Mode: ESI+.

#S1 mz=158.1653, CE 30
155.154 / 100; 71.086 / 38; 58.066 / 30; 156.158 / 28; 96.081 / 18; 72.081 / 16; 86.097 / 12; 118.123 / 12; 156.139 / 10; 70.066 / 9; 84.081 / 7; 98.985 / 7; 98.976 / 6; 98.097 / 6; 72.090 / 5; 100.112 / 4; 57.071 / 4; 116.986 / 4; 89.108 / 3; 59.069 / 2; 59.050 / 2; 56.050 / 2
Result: Ion formula C8H20N3+; adduct and structure open. Another ion of the same compound would help confirm this. Much of the strong signal is not assigned to this ion. The spectrum may be mixed. tR 3.6 min.

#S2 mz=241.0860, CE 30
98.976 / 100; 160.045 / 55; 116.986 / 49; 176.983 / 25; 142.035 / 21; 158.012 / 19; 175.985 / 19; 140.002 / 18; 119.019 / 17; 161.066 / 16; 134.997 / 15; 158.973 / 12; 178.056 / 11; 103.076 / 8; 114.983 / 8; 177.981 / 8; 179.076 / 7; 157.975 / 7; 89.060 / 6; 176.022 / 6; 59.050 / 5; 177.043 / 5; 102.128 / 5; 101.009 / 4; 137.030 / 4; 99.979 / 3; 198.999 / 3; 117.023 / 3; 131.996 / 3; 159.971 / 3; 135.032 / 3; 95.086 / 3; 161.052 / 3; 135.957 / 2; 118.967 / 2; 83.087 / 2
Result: By mass alone: 103.076 C5H11O2+, 89.060 C4H9O2+. Formula: undetermined. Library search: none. The spectrum may be mixed. tR 3.7 min.

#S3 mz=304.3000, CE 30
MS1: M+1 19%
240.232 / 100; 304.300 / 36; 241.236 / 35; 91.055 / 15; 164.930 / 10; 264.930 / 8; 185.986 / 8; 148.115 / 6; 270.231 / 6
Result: Ion formula C21H38N+; adduct and structure open. This scan alone may not settle the call. Much of the strong signal is not assigned to this ion. tR 4.2 min.

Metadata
Organism: Homo sapiens
Acquired on: Thermo Q Exactive Orbitrap
Study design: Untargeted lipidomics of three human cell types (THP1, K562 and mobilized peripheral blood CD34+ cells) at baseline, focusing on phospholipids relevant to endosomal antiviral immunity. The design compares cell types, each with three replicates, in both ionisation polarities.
Strain: THP1
Genotype: IFITM3 overexpression
Material: cultured cells
Sample: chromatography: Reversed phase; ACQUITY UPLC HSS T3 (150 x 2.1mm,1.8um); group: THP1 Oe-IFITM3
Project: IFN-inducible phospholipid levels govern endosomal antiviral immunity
